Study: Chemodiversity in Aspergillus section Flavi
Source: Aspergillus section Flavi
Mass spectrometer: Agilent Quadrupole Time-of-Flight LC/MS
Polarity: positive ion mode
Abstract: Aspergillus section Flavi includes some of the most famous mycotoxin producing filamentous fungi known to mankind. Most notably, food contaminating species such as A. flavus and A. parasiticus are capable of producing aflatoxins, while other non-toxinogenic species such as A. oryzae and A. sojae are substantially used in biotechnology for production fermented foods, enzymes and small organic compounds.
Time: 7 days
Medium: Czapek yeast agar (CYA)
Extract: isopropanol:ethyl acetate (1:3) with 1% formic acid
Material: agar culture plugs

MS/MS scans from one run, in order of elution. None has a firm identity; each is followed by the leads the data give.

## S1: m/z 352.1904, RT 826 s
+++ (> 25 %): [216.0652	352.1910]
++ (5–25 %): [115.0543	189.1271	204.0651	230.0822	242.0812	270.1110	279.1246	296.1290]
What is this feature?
Best ion formula, uncertain: C22H26NO3+.
Assigned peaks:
- 352.1910 = C22H26NO3+ (precursor)
- 279.1246 = C18H17NO2+•
- 270.1110 = C16H16NO3+
- 242.0812 = C14H12NO3+
- 216.0652 = C12H10NO3+
- 204.0651 = C11H10NO3+
- 189.1271 = C13H17O+
- 115.0543 = C9H7+

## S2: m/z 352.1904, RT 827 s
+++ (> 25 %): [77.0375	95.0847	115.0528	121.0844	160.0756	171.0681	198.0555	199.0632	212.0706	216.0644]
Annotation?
Best ion formula, uncertain: C22H26NO3+.
Assigned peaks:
- 216.0644 = C12H10NO3+
- 212.0706 = C13H10NO2+
- 199.0632 = C12H9NO2+•
- 198.0555 = C12H8NO2+
- 171.0681 = C11H9NO+•
- 160.0756 = C10H10NO+
- 95.0847 = C7H11+
- 77.0375 = C6H5+

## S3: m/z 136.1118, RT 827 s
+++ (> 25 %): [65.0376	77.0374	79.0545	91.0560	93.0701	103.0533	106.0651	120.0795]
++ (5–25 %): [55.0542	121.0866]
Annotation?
The ion is C9H14N+. This scan alone may not settle the call.

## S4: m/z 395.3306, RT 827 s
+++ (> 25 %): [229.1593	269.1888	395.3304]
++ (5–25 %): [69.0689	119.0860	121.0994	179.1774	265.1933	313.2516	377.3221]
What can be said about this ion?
Best ion formula, uncertain: C28H43O+. Class: Steroids and steroid derivatives.
Assigned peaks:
- 395.3304 = C28H43O+ (precursor)
- 313.2516 = C22H33O+
- 269.1888 = C19H25O+
- 265.1933 = C20H25+
- 229.1593 = C16H21O+
- 119.0860 = C9H11+
- 69.0689 = C5H9+
Candidates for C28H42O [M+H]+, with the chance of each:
- 24-methylcholesta-5,7,14,22-tetraen-3beta-ol, CC(C)C(C)C=CC(C)C1CC=C2C3=CC=C4CC(O)CCC4(C)C3CCC21C, p=21%
- dehydroergosterol, CC(C)C(C)C=CC(C)C1CCC2C3=CC=C4CC(O)CCC4(C)C3=CCC21C, p=16%
- CC(=CCC(C)C)C(C)C1CCC2C3=CC(=O)C45CC4CCC5(C)C3CCC21C, p=6%
- something else, p=57%

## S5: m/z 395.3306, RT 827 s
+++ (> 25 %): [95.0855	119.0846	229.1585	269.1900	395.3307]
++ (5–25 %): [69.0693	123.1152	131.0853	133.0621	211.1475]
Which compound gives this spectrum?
Best ion formula, uncertain: C28H43O+. Class: Steroids and steroid derivatives.
Assigned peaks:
- 395.3307 = C28H43O+ (precursor)
- 269.1900 = C19H25O+
- 229.1585 = C16H21O+
- 211.1475 = C16H19+
- 131.0853 = C10H11+
- 119.0846 = C9H11+
- 95.0855 = C7H11+
- 69.0693 = C5H9+
Candidates, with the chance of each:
- CC(C)C(C)C=CC(C)C1CCC2C3=C(CCC21C)C1(C)CCC(=O)C=C1CC3 as [M+H]+, p=14%
- CC(C)C(C)C=CC(C)C1CCC2C3=CC=C4CC(=O)CCC4(C)C3CCC21C as [M+H]+, p=9%
- Schleicherastatin 7, CC(C)C(C)CC(O)C(C)C1CCC2C3C(=O)C=C4CC(O)CCC4(C)C3CCC12C as [M+H-2H2O]+, p=8%
- CC(C)C(C)C=CC(C)C1CCC2C3=CC=C4CC(O)C=CC4(C)C3CCC21C as [M+H]+, p=7%
- CC(C)C(C)C=CC(C)C1CCC2C3=C=C=C4CC(O)CCC4(C)C3CCC21C as [M+H]+, p=4%
- something else, p=58%

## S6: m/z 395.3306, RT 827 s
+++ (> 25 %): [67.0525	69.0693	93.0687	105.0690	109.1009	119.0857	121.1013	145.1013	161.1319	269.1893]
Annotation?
Best ion formula, uncertain: C28H43O+. This scan alone may not settle the call.
Assigned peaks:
- 269.1893 = C19H25O+
- 161.1319 = C12H17+
- 145.1013 = C11H13+
- 121.1013 = C9H13+
- 119.0857 = C9H11+
- 109.1009 = C8H13+
- 105.0690 = C8H9+
- 93.0687 = C7H9+
- 69.0693 = C5H9+

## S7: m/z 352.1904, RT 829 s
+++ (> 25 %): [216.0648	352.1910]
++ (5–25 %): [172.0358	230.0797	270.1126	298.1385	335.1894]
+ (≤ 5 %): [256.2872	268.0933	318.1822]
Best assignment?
The ion is C22H26NO3+. This scan alone may not settle the call.
Assigned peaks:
- 352.1910 = C22H26NO3+ (precursor)
- 270.1126 = C16H16NO3+
- 230.0797 = C13H12NO3+
- 216.0648 = C12H10NO3+

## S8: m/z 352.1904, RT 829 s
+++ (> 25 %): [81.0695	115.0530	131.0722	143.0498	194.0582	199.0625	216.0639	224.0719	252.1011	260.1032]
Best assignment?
Best ion formula, uncertain: C22H26NO3+.
Assigned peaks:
- 252.1011 = C16H14NO2+
- 216.0639 = C12H10NO3+
- 199.0625 = C12H9NO2+•
- 131.0722 = C9H9N+•
- 115.0530 = C9H7+
- 81.0695 = C6H9+

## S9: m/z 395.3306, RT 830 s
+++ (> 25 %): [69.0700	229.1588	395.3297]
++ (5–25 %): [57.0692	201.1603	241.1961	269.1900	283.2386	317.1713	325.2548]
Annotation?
Best ion formula, uncertain: C28H43O+.
Assigned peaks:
- 395.3297 = C28H43O+ (precursor)
- 269.1900 = C19H25O+
- 229.1588 = C16H21O+
- 69.0700 = C5H9+
- 57.0692 = C4H9+
Candidates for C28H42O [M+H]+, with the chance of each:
- CC(C)=CCCC(C)C1CCCC2C3=CCC4=CC(=O)CCC4(C)C3CCC21C, p=16%
- CC(=CCC(C)C)C(C)C1CCC2C3=CC(=O)C45CC4CCC5(C)C3CCC21C, p=4%
- something else, p=80%

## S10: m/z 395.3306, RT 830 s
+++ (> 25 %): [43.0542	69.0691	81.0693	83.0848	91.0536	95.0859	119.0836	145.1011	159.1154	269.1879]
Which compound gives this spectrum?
Best ion formula, uncertain: C28H43O+.
Assigned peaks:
- 269.1879 = C19H25O+
- 145.1011 = C11H13+
- 95.0859 = C7H11+
- 91.0536 = C7H7+
- 83.0848 = C6H11+
- 81.0693 = C6H9+
- 69.0691 = C5H9+
- 43.0542 = C3H7+

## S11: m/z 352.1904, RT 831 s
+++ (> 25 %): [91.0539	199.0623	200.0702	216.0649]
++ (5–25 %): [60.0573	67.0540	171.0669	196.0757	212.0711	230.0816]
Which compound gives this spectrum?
Best ion formula, uncertain: C22H26NO3+.
Assigned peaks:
- 230.0816 = C13H12NO3+
- 216.0649 = C12H10NO3+
- 212.0711 = C13H10NO2+
- 200.0702 = C12H10NO2+
- 199.0623 = C12H9NO2+•
- 196.0757 = C13H10NO+
- 171.0669 = C11H9NO+•
- 91.0539 = C7H7+
- 67.0540 = C5H7+

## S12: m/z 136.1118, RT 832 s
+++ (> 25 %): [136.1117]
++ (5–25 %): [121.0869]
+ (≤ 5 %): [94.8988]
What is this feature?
The ion is C9H14N+. This scan alone may not settle the call.

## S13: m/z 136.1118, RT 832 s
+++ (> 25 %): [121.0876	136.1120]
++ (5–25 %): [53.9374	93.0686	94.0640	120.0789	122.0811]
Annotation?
The ion is C9H14N+. This scan alone may not settle the call.
Assigned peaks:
- 136.1120 = C9H14N+ (precursor)
- 121.0876 = C8H11N+•
- 94.0640 = C6H8N+

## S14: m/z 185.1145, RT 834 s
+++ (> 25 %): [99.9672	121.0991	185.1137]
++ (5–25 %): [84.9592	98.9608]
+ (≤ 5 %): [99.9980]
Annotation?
Likely inorganic or metal-containing ion.

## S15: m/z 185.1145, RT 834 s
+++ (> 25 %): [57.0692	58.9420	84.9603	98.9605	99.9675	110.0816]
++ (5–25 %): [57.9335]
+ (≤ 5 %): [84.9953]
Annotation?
Likely inorganic or metal-containing ion.

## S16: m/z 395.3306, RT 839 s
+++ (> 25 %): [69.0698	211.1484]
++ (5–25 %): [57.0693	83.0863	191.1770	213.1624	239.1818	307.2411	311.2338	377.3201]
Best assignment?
Ion C28H43O+, likely [M+H]+ of C28H42O; structure open. Class: Steroids and steroid derivatives.
Assigned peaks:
- 377.3201 = C28H41+
- 307.2411 = C23H31+
- 213.1624 = C16H21+
- 211.1484 = C16H19+
- 83.0863 = C6H11+
- 69.0698 = C5H9+
- 57.0693 = C4H9+
Candidates, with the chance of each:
- CC(C)C(C)C=CC(C)C1CC=C2C3=C(CCC21C)C1(C)CCC(O)CC1=CC3 as [M+H]+, p=29%
- Cerevisterol, CC(C)C(C)C=CC(C)C1CCC2C3=CC(O)C4(O)CC(O)CCC4(C)C3CCC21C as [M+H-2H2O]+, p=14%
- something else, p=57%

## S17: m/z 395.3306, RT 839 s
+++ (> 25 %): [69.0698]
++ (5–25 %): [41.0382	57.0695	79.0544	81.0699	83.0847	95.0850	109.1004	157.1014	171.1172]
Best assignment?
Ion C28H43O+, likely [M+H]+ of C28H42O; structure open.
Assigned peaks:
- 171.1172 = C13H15+
- 157.1014 = C12H13+
- 109.1004 = C8H13+
- 95.0850 = C7H11+
- 83.0847 = C6H11+
- 81.0699 = C6H9+
- 79.0544 = C6H7+
- 69.0698 = C5H9+
- 57.0695 = C4H9+
- 41.0382 = C3H5+
Candidates, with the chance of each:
- CC(C)C(C)C=CC(C)C1CC=C2C3=C(CCC21C)C1(C)CCC(O)CC1=CC3 as [M+H]+, p=30%
- Cc1c2c(cc3c1CCC1(C)C3CCC1C(C)C=CC(C)C(C)C)CC(O)CC2 as [M+H]+, p=8%
- Cerevisterol, CC(C)C(C)C=CC(C)C1CCC2C3=CC(O)C4(O)CC(O)CCC4(C)C3CCC21C as [M+H-2H2O]+, p=5%
- something else, p=57%

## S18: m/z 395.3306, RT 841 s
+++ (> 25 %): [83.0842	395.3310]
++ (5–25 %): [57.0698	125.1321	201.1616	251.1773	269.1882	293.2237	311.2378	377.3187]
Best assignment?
Best ion formula, uncertain: C28H43O+.

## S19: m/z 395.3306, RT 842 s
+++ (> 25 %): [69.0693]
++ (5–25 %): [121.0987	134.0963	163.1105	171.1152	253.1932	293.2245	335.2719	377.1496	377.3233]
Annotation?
Best ion formula, uncertain: C28H43O+.
Assigned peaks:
- 335.2719 = C25H35+
- 293.2245 = C22H29+
- 253.1932 = C19H25+
- 163.1105 = C11H15O+
- 69.0693 = C5H9+
Candidates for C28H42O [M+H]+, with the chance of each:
- CC(C)=C(C)C=CC(C)C1CCC2C3=CC=C4CCCC(O)C4(C)C3CCC21C, p=39%
- something else, p=61%

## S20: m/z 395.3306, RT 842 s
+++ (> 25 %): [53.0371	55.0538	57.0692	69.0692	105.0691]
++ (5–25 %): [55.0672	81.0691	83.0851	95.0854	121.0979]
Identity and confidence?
The ion is C28H43O+. Class: Steroids and steroid derivatives. This scan alone may not settle the call.
Assigned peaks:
- 105.0691 = C8H9+
- 95.0854 = C7H11+
- 83.0851 = C6H11+
- 81.0691 = C6H9+
- 69.0692 = C5H9+
- 57.0692 = C4H9+
- 55.0538 = C4H7+

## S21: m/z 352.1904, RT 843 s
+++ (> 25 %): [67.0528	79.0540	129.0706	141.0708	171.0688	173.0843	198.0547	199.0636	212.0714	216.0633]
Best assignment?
The ion is C22H26NO3+. This scan alone may not settle the call.

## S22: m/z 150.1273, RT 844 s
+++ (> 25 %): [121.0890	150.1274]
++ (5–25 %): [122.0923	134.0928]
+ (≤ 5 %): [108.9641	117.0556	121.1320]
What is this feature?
The ion is C10H16N+. This scan alone may not settle the call.
Assigned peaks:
- 150.1274 = C10H16N+ (precursor)
- 121.0890 = C8H11N+•

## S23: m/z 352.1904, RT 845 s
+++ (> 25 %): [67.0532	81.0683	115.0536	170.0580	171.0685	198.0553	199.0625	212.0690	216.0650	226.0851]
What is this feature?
Best ion formula, uncertain: C22H26NO3+.
Assigned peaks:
- 226.0851 = C14H12NO2+
- 216.0650 = C12H10NO3+
- 212.0690 = C13H10NO2+
- 199.0625 = C12H9NO2+•
- 198.0553 = C12H8NO2+
- 115.0536 = C9H7+
- 67.0532 = C5H7+

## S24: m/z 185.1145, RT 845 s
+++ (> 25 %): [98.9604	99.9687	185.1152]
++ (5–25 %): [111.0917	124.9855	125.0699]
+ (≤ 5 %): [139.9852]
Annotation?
Likely inorganic or metal-containing ion. This scan alone may not settle the call.

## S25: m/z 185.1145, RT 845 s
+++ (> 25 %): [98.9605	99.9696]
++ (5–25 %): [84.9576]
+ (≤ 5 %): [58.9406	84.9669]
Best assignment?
Likely inorganic or metal-containing ion.

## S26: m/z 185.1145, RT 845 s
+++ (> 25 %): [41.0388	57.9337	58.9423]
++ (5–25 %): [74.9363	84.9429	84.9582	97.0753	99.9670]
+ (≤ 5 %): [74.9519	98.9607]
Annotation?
Likely inorganic or metal-containing ion.

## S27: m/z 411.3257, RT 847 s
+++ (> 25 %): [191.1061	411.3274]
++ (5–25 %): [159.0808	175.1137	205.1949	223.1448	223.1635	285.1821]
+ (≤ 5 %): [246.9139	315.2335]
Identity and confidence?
Candidate ion formulas, none certain: C28H43O2+ (39% of fragment height). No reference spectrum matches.

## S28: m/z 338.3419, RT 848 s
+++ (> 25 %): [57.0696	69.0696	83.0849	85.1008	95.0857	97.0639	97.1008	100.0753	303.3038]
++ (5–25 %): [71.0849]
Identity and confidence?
Ion C22H44NO+, likely [M+H]+ of C22H43NO; structure open. Class: Fatty Acyls.
Assigned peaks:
- 303.3038 = C22H39+
- 100.0753 = C5H10NO+
- 97.1008 = C7H13+
- 97.0639 = C6H9O+
- 95.0857 = C7H11+
- 85.1008 = C6H13+
- 83.0849 = C6H11+
- 71.0849 = C5H11+
- 69.0696 = C5H9+
- 57.0696 = C4H9+

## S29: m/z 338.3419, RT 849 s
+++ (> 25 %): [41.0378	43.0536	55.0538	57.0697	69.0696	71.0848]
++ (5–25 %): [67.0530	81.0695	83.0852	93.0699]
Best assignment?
Ion C22H44NO+, likely [M+H]+ of C22H43NO; structure open. Class: Fatty Acyls.
Assigned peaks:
- 93.0699 = C7H9+
- 83.0852 = C6H11+
- 81.0695 = C6H9+
- 71.0848 = C5H11+
- 69.0696 = C5H9+
- 57.0697 = C4H9+
- 55.0538 = C4H7+
- 43.0536 = C3H7+
- 41.0378 = C3H5+

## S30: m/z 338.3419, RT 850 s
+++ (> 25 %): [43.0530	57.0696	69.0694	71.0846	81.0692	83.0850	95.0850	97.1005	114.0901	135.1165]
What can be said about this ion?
Ion C22H44NO+, likely [M+H]+ of C22H43NO; structure open. Class: Fatty Acyls.
Assigned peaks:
- 135.1165 = C10H15+
- 114.0901 = C6H12NO+
- 97.1005 = C7H13+
- 95.0850 = C7H11+
- 83.0850 = C6H11+
- 81.0692 = C6H9+
- 71.0846 = C5H11+
- 69.0694 = C5H9+
- 57.0696 = C4H9+

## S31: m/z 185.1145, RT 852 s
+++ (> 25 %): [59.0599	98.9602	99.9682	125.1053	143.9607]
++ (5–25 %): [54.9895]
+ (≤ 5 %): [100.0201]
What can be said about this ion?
Likely inorganic or metal-containing ion. This scan alone may not settle the call.

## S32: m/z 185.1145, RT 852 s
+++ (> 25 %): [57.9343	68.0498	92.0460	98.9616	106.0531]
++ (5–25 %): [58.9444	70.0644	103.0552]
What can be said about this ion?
Likely inorganic or metal-containing ion.

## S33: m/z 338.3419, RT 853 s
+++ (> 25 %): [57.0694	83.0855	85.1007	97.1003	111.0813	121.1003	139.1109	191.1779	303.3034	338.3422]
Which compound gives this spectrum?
Ion C22H44NO+, likely [M+H]+ of C22H43NO; structure open. Class: Fatty Acyls.
Assigned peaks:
- 338.3422 = C22H44NO+ (precursor)
- 303.3034 = C22H39+
- 139.1109 = C9H15O+
- 121.1003 = C9H13+
- 97.1003 = C7H13+
- 85.1007 = C6H13+
- 83.0855 = C6H11+
- 57.0694 = C4H9+

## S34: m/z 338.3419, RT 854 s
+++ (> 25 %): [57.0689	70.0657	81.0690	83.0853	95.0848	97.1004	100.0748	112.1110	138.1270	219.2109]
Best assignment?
A weak lead: FA 22:1 amide, C22H43NO, [M+H]+.
Assigned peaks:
- 138.1270 = C9H16N+
- 112.1110 = C7H14N+
- 100.0748 = C5H10NO+
- 97.1004 = C7H13+
- 95.0848 = C7H11+
- 83.0853 = C6H11+
- 81.0690 = C6H9+
- 70.0657 = C4H8N+
- 57.0689 = C4H9+
